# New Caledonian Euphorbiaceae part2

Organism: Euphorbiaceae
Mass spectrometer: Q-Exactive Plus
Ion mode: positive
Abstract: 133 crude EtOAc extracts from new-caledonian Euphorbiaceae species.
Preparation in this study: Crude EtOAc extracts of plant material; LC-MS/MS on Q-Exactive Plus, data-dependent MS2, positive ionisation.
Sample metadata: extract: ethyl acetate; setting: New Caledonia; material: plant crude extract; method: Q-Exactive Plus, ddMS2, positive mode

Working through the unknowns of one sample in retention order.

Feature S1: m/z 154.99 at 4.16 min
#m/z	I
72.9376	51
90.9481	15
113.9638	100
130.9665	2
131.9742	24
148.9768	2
Reads as inorganic or metal-containing ion. (p = 0.80)

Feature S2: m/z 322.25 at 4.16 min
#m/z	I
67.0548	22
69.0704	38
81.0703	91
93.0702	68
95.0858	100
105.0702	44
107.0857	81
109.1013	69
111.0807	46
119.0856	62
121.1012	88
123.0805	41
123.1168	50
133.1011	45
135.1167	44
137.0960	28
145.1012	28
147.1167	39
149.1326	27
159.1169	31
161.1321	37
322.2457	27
By mass alone: 159.1169 C12H15+, 149.1326 C11H17+, 147.1167 C11H15+, 145.1012 C11H13+, 137.0960 C9H13O+, 123.0805 C8H11O+, 119.0856 C9H11+, 111.0807 C7H11O+, 109.1013 C8H13+, 107.0857 C8H11+, 105.0702 C8H9+, 95.0858 C7H11+, 93.0702 C7H9+, 81.0703 C6H9+, 69.0704 C5H9+, 67.0548 C5H7+. Formula: undetermined. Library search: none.

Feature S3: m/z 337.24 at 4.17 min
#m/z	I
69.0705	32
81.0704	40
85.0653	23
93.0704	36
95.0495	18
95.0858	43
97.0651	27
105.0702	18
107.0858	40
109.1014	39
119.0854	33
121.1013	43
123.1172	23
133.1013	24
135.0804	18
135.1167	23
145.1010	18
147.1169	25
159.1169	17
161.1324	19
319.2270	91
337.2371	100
By mass alone: 161.1324 C12H17+, 159.1169 C12H15+, 147.1169 C11H15+, 145.1010 C11H13+, 135.0804 C9H11O+, 119.0854 C9H11+, 109.1014 C8H13+, 107.0858 C8H11+, 105.0702 C8H9+, 97.0651 C6H9O+, 95.0858 C7H11+, 95.0495 C6H7O+, 93.0704 C7H9+, 85.0653 C5H9O+, 81.0704 C6H9+, 69.0705 C5H9+. Formula: undetermined. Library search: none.

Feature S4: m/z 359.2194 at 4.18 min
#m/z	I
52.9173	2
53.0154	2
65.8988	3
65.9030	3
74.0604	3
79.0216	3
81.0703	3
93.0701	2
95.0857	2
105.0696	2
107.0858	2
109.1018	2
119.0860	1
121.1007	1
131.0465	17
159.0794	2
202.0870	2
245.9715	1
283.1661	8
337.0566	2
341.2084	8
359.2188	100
By mass alone: 119.0860 C9H11+, 109.1018 C8H13+, 107.0858 C8H11+, 105.0696 C8H9+, 95.0857 C7H11+, 93.0701 C7H9+, 81.0703 C6H9+, 74.0604 C3H8NO+. Formula: undetermined. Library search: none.

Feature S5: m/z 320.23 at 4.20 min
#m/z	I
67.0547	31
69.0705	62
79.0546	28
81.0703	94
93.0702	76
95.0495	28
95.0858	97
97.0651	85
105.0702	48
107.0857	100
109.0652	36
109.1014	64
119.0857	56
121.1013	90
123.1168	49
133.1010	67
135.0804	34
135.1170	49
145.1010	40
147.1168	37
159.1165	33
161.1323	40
The ion is C20H31O3+. The selected precursor is its M+1 isotope peak. (p = 0.96)

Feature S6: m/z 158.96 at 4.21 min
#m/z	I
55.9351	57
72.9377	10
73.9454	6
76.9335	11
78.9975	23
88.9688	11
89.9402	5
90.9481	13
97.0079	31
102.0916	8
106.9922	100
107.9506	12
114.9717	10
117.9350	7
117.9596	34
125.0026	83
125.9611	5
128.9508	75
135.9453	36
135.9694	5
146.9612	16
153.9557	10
Likely calcium adduct ion: CaC4H2NO2Na+. (p = 0.69)

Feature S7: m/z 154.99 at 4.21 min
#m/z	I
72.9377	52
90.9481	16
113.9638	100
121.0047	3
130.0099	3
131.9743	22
Reads as inorganic or metal-containing ion. (p = 0.80)

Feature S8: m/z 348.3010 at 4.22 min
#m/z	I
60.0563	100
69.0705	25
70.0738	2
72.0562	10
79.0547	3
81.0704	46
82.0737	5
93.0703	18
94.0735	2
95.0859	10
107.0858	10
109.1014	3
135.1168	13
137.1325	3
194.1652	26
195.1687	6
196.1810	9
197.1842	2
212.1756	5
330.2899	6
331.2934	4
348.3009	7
By mass alone: 107.0858 C8H11+, 95.0859 C7H11+, 93.0703 C7H9+, 81.0704 C6H9+, 72.0562 C2H6N3+, 69.0705 C5H9+. Formula: undetermined. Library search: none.

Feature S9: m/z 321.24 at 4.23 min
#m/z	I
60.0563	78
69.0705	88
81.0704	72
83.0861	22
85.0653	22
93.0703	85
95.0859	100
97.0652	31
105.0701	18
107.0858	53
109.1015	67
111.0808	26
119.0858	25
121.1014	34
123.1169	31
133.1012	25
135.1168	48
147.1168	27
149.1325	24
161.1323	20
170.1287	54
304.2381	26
By mass alone: 170.1287 C8H16N3O+, 119.0858 C9H11+, 111.0808 C7H11O+, 109.1015 C8H13+, 107.0858 C8H11+, 105.0701 C8H9+, 97.0652 C6H9O+, 95.0859 C7H11+, 93.0703 C7H9+, 85.0653 C5H9O+, 83.0861 C6H11+, 81.0704 C6H9+, 69.0705 C5H9+. Formula: undetermined. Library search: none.

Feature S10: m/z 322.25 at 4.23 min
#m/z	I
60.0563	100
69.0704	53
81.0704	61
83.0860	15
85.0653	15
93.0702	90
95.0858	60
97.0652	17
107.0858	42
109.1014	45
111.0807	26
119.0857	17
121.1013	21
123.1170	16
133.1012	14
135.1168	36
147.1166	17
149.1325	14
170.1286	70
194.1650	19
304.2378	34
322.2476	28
By mass alone: 170.1286 C8H16N3O+, 149.1325 C11H17+, 147.1166 C11H15+, 119.0857 C9H11+, 111.0807 C7H11O+, 109.1014 C8H13+, 107.0858 C8H11+, 97.0652 C6H9O+, 95.0858 C7H11+, 93.0702 C7H9+, 85.0653 C5H9O+, 83.0860 C6H11+, 81.0704 C6H9+, 69.0704 C5H9+. Formula: undetermined. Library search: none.

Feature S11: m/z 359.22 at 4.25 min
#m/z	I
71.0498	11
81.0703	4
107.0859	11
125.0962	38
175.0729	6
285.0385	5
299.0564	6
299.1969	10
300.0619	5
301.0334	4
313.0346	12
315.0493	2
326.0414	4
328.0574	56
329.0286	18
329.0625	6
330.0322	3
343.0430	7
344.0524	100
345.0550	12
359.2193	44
By mass alone: 125.0962 C8H13O+, 107.0859 C8H11+, 71.0498 C4H7O+. Formula: undetermined. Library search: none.

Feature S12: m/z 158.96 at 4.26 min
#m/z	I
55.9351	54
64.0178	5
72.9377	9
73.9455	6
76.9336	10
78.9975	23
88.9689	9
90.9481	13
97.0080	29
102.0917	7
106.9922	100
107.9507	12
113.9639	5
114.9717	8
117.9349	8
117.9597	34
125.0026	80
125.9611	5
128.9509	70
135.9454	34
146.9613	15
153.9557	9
Likely calcium adduct ion: CaC4H2NO2Na+. (p = 0.69)

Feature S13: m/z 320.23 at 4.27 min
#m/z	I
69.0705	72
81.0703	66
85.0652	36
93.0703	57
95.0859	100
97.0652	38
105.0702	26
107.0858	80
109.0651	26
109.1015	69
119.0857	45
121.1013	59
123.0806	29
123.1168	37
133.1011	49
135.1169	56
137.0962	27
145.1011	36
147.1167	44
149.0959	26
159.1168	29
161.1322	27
The ion is C20H31O3+. The selected precursor is its M+1 isotope peak. (p = 0.92)

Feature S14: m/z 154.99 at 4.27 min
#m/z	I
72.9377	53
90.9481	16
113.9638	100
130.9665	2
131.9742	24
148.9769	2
Reads as inorganic or metal-containing ion. (p = 0.80)

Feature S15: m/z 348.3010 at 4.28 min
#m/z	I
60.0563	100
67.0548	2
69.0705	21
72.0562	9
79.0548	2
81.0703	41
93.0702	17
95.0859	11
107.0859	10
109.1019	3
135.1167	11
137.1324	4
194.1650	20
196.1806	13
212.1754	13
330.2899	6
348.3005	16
By mass alone: 107.0859 C8H11+, 95.0859 C7H11+, 93.0702 C7H9+, 81.0703 C6H9+, 72.0562 C2H6N3+, 69.0705 C5H9+. Formula: undetermined. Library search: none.

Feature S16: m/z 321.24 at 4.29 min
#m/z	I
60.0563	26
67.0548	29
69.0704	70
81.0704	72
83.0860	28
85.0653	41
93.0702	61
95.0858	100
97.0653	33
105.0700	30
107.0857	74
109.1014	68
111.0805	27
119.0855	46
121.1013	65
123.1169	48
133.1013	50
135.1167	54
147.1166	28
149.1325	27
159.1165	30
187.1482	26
By mass alone: 119.0855 C9H11+, 111.0805 C7H11O+, 109.1014 C8H13+, 107.0857 C8H11+, 105.0700 C8H9+, 97.0653 C6H9O+, 95.0858 C7H11+, 93.0702 C7H9+, 85.0653 C5H9O+, 83.0860 C6H11+, 81.0704 C6H9+, 69.0704 C5H9+, 67.0548 C5H7+. Formula: undetermined. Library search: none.

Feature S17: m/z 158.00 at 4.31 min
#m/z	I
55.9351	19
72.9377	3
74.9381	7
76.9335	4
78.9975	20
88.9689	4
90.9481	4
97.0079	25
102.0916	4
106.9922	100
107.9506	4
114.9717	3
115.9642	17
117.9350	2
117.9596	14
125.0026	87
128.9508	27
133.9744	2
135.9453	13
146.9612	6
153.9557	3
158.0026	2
Reads as inorganic or metal-containing ion. (p = 0.80)

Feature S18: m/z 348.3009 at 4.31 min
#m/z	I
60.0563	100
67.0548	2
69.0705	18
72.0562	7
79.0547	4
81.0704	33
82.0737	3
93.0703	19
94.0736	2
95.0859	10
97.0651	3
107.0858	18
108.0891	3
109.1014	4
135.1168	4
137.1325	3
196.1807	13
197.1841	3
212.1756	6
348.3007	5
By mass alone: 107.0858 C8H11+, 95.0859 C7H11+, 93.0703 C7H9+, 81.0704 C6H9+, 72.0562 C2H6N3+, 69.0705 C5H9+. Formula: undetermined. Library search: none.

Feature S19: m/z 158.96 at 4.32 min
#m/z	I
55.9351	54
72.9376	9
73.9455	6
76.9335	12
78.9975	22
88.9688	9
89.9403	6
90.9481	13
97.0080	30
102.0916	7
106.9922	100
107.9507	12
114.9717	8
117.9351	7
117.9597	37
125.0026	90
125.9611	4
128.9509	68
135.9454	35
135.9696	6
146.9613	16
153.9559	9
Likely calcium adduct ion: CaC4H2NO2Na+. (p = 0.69)

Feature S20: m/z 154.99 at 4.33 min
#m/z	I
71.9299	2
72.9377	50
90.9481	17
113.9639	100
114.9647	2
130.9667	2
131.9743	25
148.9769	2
Reads as inorganic or metal-containing ion. (p = 0.80)

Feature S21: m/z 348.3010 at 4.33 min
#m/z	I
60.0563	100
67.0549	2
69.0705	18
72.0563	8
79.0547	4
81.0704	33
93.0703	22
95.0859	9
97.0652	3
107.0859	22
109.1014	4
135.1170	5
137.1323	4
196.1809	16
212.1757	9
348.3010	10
By mass alone: 107.0859 C8H11+, 95.0859 C7H11+, 93.0703 C7H9+, 81.0704 C6H9+, 69.0705 C5H9+. Formula: undetermined. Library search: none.

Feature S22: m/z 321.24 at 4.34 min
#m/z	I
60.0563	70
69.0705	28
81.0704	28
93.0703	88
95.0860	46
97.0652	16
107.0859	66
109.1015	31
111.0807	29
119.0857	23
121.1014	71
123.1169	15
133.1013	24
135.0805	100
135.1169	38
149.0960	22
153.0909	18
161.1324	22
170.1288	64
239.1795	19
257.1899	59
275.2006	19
By mass alone: 170.1288 C8H16N3O+, 119.0857 C9H11+, 111.0807 C7H11O+, 109.1015 C8H13+, 107.0859 C8H11+, 97.0652 C6H9O+, 95.0860 C7H11+, 93.0703 C7H9+, 81.0704 C6H9+, 69.0705 C5H9+. Formula: undetermined. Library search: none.
